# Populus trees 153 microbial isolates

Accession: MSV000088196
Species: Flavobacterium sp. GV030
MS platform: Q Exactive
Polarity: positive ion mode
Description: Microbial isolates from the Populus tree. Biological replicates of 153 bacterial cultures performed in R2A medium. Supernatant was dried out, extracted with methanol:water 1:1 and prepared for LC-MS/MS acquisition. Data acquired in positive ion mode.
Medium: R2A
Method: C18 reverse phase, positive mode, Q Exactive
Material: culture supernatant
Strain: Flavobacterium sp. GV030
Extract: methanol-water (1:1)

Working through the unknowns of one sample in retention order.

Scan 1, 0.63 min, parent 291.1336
112.0756,7 [C6H10NO+]
128.0705,8 [C6H10NO2+]
148.0757,8 [C9H10NO+]
160.0758,12 [C10H10NO+]
173.1286,6
181.0971,19 [C9H13N2O2+]
183.1129,12 [C9H15N2O2+]
194.0812,15 [C10H12NO3+]
201.1021,7 [C12H13N2O+]
245.0926,34 [C13H13N2O3+]
245.1495,8
247.1104,8
249.0847,11
291.1338,100 [C15H19N2O4+ (precursor)]
C15H19N2O4+; most likely C15H18N2O4 as [M+H]+. No structure assigned.
Chance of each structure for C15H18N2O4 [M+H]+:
- 2-(butanoylamino)-3-(5-hydroxy-1H-indol-3-yl)propanoic acid, CCCC(=O)NC(Cc1c[nH]c2ccc(O)cc12)C(=O)O (0.43)
- none of these (0.57)

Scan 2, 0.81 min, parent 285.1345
110.0713,17 [C5H8N3+]
120.0808,3 [C8H10N+]
138.0662,1 [C6H8N3O+]
164.9846,2
166.0612,11 [C7H8N3O2+]
197.0922,1
212.1182,11 [C13H14N3+]
238.0535,2
239.0704,2
240.1132,2 [C14H14N3O+]
244.9510,6
257.1398,15 [C14H17N4O+]
268.1081,7 [C15H14N3O2+]
285.1347,100 [C15H17N4O2+ (precursor)]
Tentatively CYCLO(-HIS-PHE), O=C1NC(Cc2cnc[nH]2)C(=O)NC1Cc1ccccc1 or a related isomer (C15H16N4O2, [M+H]+). Class: Carboxylic acids and derivatives.
Chance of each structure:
- CYCLO(-HIS-PHE), O=C1NC(Cc2cnc[nH]2)C(=O)NC1Cc1ccccc1 as [M+H]+ (0.64)
- Phe-his, NC(Cc1ccccc1)C(=O)NC(Cc1cnc[nH]1)C(=O)O as [M+H-H2O]+ (0.07)
- none of these (0.29)

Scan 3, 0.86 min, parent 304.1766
132.1018,3 [C6H14NO2+]
145.0607,1
173.0556,2
187.1440,1
216.1498,1
217.1336,4 [C13H17N2O+]
240.1342,3
244.1445,5 [C14H18N3O+]
245.1284,55 [C14H17N2O2+]
246.1320,5
262.1546,1
287.1502,17 [C15H19N4O2+]
288.1538,2
304.1767,100 [C15H22N5O2+ (precursor)]
Tentatively N=C(N)NCCCC1NC(=O)C(Cc2ccccc2)NC1=O or a related isomer (C15H21N5O2, [M+H]+). Class: Carboxylic acids and derivatives.
Chance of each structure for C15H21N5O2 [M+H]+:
- N=C(N)NCCCC1NC(=O)C(Cc2ccccc2)NC1=O (0.65)
- none of these (0.35)

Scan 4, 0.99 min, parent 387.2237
110.0965,33 [C7H12N+]
116.0706,12 [C5H10NO2+]
127.1229,19 [C7H15N2+]
155.1179,52 [C8H15N2O+]
167.0816,11 [C8H11N2O2+]
195.1128,12 [C10H15N2O2+]
212.1396,9 [C10H18N3O2+]
213.1234,11 [C10H17N2O3+]
215.1394,11 [C10H19N2O3+]
230.1500,16 [C10H20N3O3+]
326.2074,66 [C16H28N3O4+]
343.2341,100 [C16H31N4O4+]
344.2364,11
387.2227,45 [C17H31N4O6+ (precursor)]
C17H31N4O6+; most likely C17H30N4O6 as [M+H]+. No structure assigned. A better scan would help confirm this.

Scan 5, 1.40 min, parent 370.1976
116.0706,40 [C5H10NO2+]
167.1543,100 [C10H19N2+]
168.1577,8
173.0921,18 [C7H13N2O3+]
195.1491,98 [C11H19N2O+]
196.1529,8
197.0921,23 [C9H13N2O3+]
198.0954,6
223.1442,96 [C12H19N2O2+]
224.1476,8
249.0055,8
273.1445,39 [C12H21N2O5+]
297.1235,6
370.1973,42 [C17H28N3O6+ (precursor)]
Ion formula probably C17H28N3O6+.

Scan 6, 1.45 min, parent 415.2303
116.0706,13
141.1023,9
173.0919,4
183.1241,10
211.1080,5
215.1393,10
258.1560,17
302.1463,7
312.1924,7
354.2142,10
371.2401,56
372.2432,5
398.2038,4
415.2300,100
Ranked ion formulas (unconfirmed): C17H31N6O6+, score 0.78. The first would be C17H30N6O6 as [M+H]+. Assuming C17H31N6O6+: main product ions: 398.2038 C17H28N5O6+, 371.2401 C16H31N6O4+, 354.2142 C16H28N5O4+, 312.1924 C15H26N3O4+, 302.1463 C11H20N5O5+, 258.1560 C10H20N5O3+, 215.1393 C10H19N2O3+, 211.1080 C10H15N2O3+, 183.1241 C8H15N4O+, 173.0919 C7H13N2O3+, 141.1023 C7H13N2O+, 116.0706 C5H10NO2+. Losses from the precursor: CO2 to 371.2401.

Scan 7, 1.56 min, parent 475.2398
103.1230,32 [C5H15N2+]
113.1071,6 [C6H13N2+]
145.1333,4 [C7H17N2O+]
187.1441,4 [C9H19N2O2+]
197.1283,3 [C10H17N2O2+]
201.1232,3 [C9H17N2O3+]
217.1184,13 [C9H17N2O4+]
241.1182,4 [C11H17N2O4+]
259.1288,40 [C11H19N2O5+]
260.1321,3
315.0321,4
327.1183,6 [C14H19N2O7+]
457.2294,16 [C20H33N4O8+]
475.2399,100 [C20H35N4O9+ (precursor)]
Ion formula probably C20H35N4O9+.

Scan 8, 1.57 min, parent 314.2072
125.0710,4
130.0652,3
169.1336,100 [C9H17N2O+]
170.1368,5
197.1284,49 [C10H17N2O2+]
198.1317,3
217.1548,10 [C10H21N2O3+]
270.1240,3
298.1186,2
314.2076,5 [C15H28N3O4+ (precursor)]
[M+H]+ of C15H27N3O4; probably Pro-Val-Val, CC(C)C(NC(=O)C(NC(=O)C1CCCN1)C(C)C)C(=O)O or a near isomer. Class: Polypeptides.
Chance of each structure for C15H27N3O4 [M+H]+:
- Pro-Val-Val, CC(C)C(NC(=O)C(NC(=O)C1CCCN1)C(C)C)C(=O)O (0.79)
- none of these (0.21)

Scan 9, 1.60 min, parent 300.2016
130.0652,7
133.0859,100 [C6H13O3+]
134.0891,4
142.0863,11
152.0705,5 [C8H10NO2+]
170.0601,3
177.1121,33
195.1227,8 [C8H19O5+]
204.1233,2
225.1235,2
239.1489,8 [C10H23O6+]
283.1754,67 [C12H27O7+]
284.1029,12
284.1786,5
[M+NH4]+ of C12H26O7; probably Hexaethylene glycol, OCCOCCOCCOCCOCCOCCO or a near isomer.
Chance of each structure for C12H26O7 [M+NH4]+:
- Hexaethylene glycol, OCCOCCOCCOCCOCCOCCO (0.47)
- none of these (0.53)

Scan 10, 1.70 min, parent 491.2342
102.0913,33 [C5H12NO+]
112.0756,14 [C6H10NO+]
119.1178,38 [C5H15N2O+]
161.1285,12 [C7H17N2O2+]
203.1389,18 [C9H19N2O3+]
217.1183,65 [C9H17N2O4+]
227.1026,43 [C10H15N2O4+]
247.1288,26 [C10H19N2O5+]
257.1133,11 [C11H17N2O5+]
275.1237,85 [C11H19N2O6+]
337.1031,13
373.1242,22 [C15H21N2O9+]
473.2241,32 [C20H33N4O9+]
491.2346,100 [C20H35N4O10+ (precursor)]
C20H35N4O10+; most likely C20H34N4O10 as [M+H]+. No structure assigned.

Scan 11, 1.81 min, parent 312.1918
116.0706,25 [C5H10NO2+]
169.1335,100 [C9H17N2O+]
170.1369,5
197.1284,59 [C10H17N2O2+]
198.1317,3
199.1077,3
215.1389,3
312.1916,3 [C15H26N3O4+ (precursor)]
Tentatively Pro-Val-Pro, CC(C)C(NC(=O)C1CCCN1)C(=O)N1CCCC1C(=O)O or a related isomer (C15H25N3O4, [M+H]+). Class: Carboxylic acids and derivatives.
Chance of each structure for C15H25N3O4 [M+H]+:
- Pro-Val-Pro, CC(C)C(NC(=O)C1CCCN1)C(=O)N1CCCC1C(=O)O (0.30)
- Val-pro-pro, CC(C)C(N)C(=O)N1CCCC1C(=O)N1CCCC1C(=O)O (0.11)
- none of these (0.59)

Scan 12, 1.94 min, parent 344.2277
116.0705,16
131.0702,2
133.0858,100 [C6H13O3+]
134.0891,4
165.1386,2
177.1120,24 [C8H17O4+]
201.1233,7
213.1232,4
221.1383,3
224.0376,3
239.1488,5 [C10H23O6+]
283.1750,5 [C12H27O7+]
327.2011,33 [C14H31O8+]
328.2046,4
[M+NH4]+ of C14H30O8, probably heptaethylene glycol, OCCOCCOCCOCCOCCOCCOCCO. Class: Organooxygen compounds.
Chance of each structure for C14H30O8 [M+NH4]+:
- heptaethylene glycol, OCCOCCOCCOCCOCCOCCOCCO (0.80)
- none of these (0.20)

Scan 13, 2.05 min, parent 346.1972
120.0807,14 [C8H10N+]
132.0807,17 [C9H10N+]
132.1018,8 [C6H14NO2+]
187.1076,73 [C8H15N2O3+]
201.1233,100 [C9H17N2O3+]
201.1379,34 [C13H17N2+]
202.1269,6
215.1027,13 [C9H15N2O4+]
229.1185,10 [C10H17N2O4+]
229.1337,17 [C14H17N2O+]
247.1288,16 [C10H19N2O5+]
249.1232,26 [C13H17N2O3+]
257.1283,13 [C15H17N2O2+]
305.1492,7
Tentatively Leu-Asp-Val, CC(C)CC(N)C(=O)NC(CC(=O)O)C(=O)NC(C(=O)O)C(C)C or a related isomer (C15H27N3O6, [M+H]+).
Chance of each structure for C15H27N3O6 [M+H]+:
- Asp-Ile-Val, CCC(C)C(NC(=O)C(N)CC(=O)O)C(=O)NC(C(=O)O)C(C)C (0.04)
- Asp-Leu-Val, CC(C)CC(NC(=O)C(N)CC(=O)O)C(=O)NC(C(=O)O)C(C)C (0.03)
- Leu-Asp-Val, CC(C)CC(N)C(=O)NC(CC(=O)O)C(=O)NC(C(=O)O)C(C)C (0.03)
- none of these (0.90)

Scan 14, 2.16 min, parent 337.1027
128.1069,34
142.0864,22 [C7H12NO2+]
144.0656,20 [C6H10NO3+]
144.1019,19
148.0754,17 [C9H10NO+]
150.0186,100 [C7H4NO3+]
176.0708,19 [C10H10NO2+]
192.0653,18 [C10H10NO3+]
206.0811,23 [C11H12NO3+]
221.0918,14 [C11H13N2O3+]
239.1016,29
297.0535,30
297.1208,65
319.0923,39 [C15H15N2O6+]
Ion formula probably C15H17N2O7+.

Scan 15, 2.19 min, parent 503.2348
114.0914,100 [C6H12NO+]
131.1179,76 [C6H15N2O+]
141.1022,65 [C7H13N2O+]
217.1184,64 [C9H17N2O4+]
251.1026,82 [C12H15N2O4+]
269.1131,18 [C12H17N2O5+]
287.1237,67 [C12H19N2O6+]
301.1395,12 [C13H21N2O6+]
327.1187,62 [C14H19N2O7+]
345.1293,28 [C14H21N2O8+]
425.2029,13 [C19H29N4O7+]
449.2033,16 [C21H29N4O7+]
467.2143,33 [C21H31N4O8+]
485.2243,50 [C21H33N4O9+]
C21H35N4O10+; most likely C21H34N4O10 as [M+H]+. No structure assigned.

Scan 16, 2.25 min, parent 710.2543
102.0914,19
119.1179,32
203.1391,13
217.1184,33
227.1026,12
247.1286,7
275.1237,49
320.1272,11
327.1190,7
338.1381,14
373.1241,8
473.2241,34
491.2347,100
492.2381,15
Small ions: 119.1179 C5H15N2O+, 102.0914 C5H12NO+.

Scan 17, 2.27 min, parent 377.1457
112.0756,2
116.0705,1
185.0920,3 [C8H13N2O3+]
201.1021,2
201.1231,1
243.0876,56 [C12H11N4O2+]
244.0913,4
313.1069,9 [C16H15N3O4+•]
331.1174,3
359.1349,6 [C17H19N4O5+]
377.1454,100 [C17H21N4O6+ (precursor)]
[M+H]+ of C17H20N4O6, probably Riboflavin, Cc1cc2nc3c(=O)[nH]c(=O)nc-3n(CC(O)C(O)C(O)CO)c2cc1C. Class: Pteridines and derivatives.
Chance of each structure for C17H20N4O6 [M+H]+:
- Riboflavin, Cc1cc2nc3c(=O)[nH]c(=O)nc-3n(CC(O)C(O)C(O)CO)c2cc1C (0.88)
- none of these (0.12)

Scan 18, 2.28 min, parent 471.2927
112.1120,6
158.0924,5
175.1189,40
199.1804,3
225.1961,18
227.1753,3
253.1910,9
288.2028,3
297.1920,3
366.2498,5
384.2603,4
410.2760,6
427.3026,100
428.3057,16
Ranked ion formulas (unconfirmed): C21H39N6O6+, score 0.25. Losses from the precursor: CO2 to 427.3026. Small ions: 158.0924 C6H12N3O2+, 112.1120 C7H14N+.

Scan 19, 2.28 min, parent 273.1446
109.0760,6 [C6H9N2+]
113.0709,4
114.0913,19 [C6H12NO+]
128.1069,6 [C7H14NO+]
132.1019,10 [C6H14NO2+]
137.0709,6 [C7H9N2O+]
142.0863,24 [C7H12NO2+]
155.0815,17 [C7H11N2O2+]
165.1386,9 [C10H17N2+]
174.1125,4 [C8H16NO3+]
211.1440,100 [C11H19N2O2+]
212.1476,7
229.1546,12 [C11H21N2O3+]
255.1128,5
C12H21N2O5+; most likely C12H20N2O5 as [M+H]+. No structure assigned. Class: Carboxylic acids and derivatives.

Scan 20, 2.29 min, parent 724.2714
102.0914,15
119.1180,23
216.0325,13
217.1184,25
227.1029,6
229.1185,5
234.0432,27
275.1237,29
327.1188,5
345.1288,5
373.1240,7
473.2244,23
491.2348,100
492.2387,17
Ranked ion formulas (unconfirmed): C36H42N3O13+, score 0.11. Small ions: 119.1180 C5H15N2O+, 102.0914 C5H12NO+.

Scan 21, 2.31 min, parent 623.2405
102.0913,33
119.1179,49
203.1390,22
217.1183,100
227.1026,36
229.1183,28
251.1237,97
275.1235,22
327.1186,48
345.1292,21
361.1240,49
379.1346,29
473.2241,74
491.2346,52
Ranked ion formulas (unconfirmed): C36H35N2O8+, score 0.48; C24H39N4O15+, score 0.48. Small ions: 119.1179 C5H15N2O+, 102.0913 C5H12NO+.

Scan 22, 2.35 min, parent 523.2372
167.1154,11 [C7H16N2NaO+]
177.0997,9 [C8H14N2NaO+]
237.1209,10 [C10H18N2NaO3+]
263.1002,6 [C11H16N2NaO4+]
281.1107,13 [C11H18N2NaO5+]
307.1263,17
323.1211,9
333.1053,5
351.1166,4 [C14H20N2NaO7+]
361.1003,4
379.1111,85 [C15H20N2NaO8+]
380.1144,9
463.2136,4
523.2371,100 [C22H36N4NaO9+ (precursor)]
C22H36N4NaO9+; most likely C22H36N4O9 as [M+Na]+. No structure assigned. Class: Carboxylic acids and derivatives. This ion alone may not settle the call.

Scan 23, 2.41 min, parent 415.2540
103.0389,20 [C4H7O3+]
116.0708,7
129.1020,5
132.1019,5
133.0859,100 [C6H13O3+]
134.0892,8
147.0650,6 [C6H11O4+]
155.1178,5
157.0605,5
177.1124,17 [C8H17O4+]
185.0556,6
231.1699,7
241.1550,4
256.1291,16
Tentatively Nonaethylene glycol, OCCOCCOCCOCCOCCOCCOCCOCCOCCO (C18H38O10, [M+H]+).
Chance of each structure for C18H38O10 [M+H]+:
- Nonaethylene glycol, OCCOCCOCCOCCOCCOCCOCCOCCOCCO (0.53)
- none of these (0.47)

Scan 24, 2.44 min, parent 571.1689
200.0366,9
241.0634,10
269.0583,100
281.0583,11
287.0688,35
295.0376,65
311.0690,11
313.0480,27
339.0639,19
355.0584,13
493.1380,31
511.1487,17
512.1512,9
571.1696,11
Ranked ion formulas (unconfirmed): C29H28N2NaO9+, score 0.10. Losses from the precursor: C2H4O2 to 511.1487.

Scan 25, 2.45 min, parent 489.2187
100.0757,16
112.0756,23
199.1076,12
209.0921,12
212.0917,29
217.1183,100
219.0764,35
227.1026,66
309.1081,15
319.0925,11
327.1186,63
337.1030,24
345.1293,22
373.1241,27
Ranked ion formulas (unconfirmed): C20H33N4O10+, score 0.31. Small ions: 112.0756 C6H10NO+, 100.0757 C5H10NO+.

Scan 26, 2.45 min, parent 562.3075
114.0914,20 [C6H12NO+]
128.1069,16 [C7H14NO+]
145.1335,96 [C7H17N2O+]
155.1178,94 [C8H15N2O+]
217.1183,50 [C9H17N2O4+]
265.1183,33 [C13H17N2O4+]
283.1288,16 [C13H19N2O5+]
301.1394,92 [C13H21N2O6+]
327.1186,51 [C14H19N2O7+]
345.1293,50 [C14H21N2O8+]
481.2293,49 [C22H33N4O8+]
499.2398,100 [C22H35N4O9+]
500.2430,20
517.2502,29 [C22H37N4O10+]
Ion formula probably C24H44N5O10+. This ion alone may not settle the call.

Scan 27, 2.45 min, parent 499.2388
145.1337,17 [C7H17N2O+]
217.1185,49 [C9H17N2O4+]
223.1080,17 [C11H15N2O3+]
265.1184,55 [C13H17N2O4+]
309.1082,17 [C14H17N2O6+]
327.1189,62 [C14H19N2O7+]
383.2290,19
404.1816,17 [C20H26N3O6+]
421.2086,19 [C20H29N4O6+]
439.2189,31 [C20H31N4O7+]
457.2294,22 [C20H33N4O8+]
463.2190,42 [C22H31N4O7+]
481.2296,80 [C22H33N4O8+]
499.2400,100 [C22H35N4O9+ (precursor)]
Ion formula probably C22H35N4O9+.

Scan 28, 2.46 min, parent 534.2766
114.0914,22 [C6H12NO+]
128.1070,16 [C7H14NO+]
145.1336,93 [C7H17N2O+]
155.1179,100 [C8H15N2O+]
217.1184,59 [C9H17N2O4+]
265.1183,38 [C13H17N2O4+]
283.1288,15 [C13H19N2O5+]
301.1394,93 [C13H21N2O6+]
327.1187,62 [C14H19N2O7+]
345.1293,54 [C14H21N2O8+]
481.2293,52 [C22H33N4O8+]
499.2399,95 [C22H35N4O9+]
500.2430,17
517.2502,21 [C22H37N4O10+]
Ion formula probably C22H40N5O10+. This ion alone may not settle the call.

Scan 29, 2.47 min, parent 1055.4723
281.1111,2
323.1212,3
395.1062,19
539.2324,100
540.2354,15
Ion formula probably C44H72N8NaO20+. This ion alone may not settle the call. Much of the strong signal is not assigned to this ion.
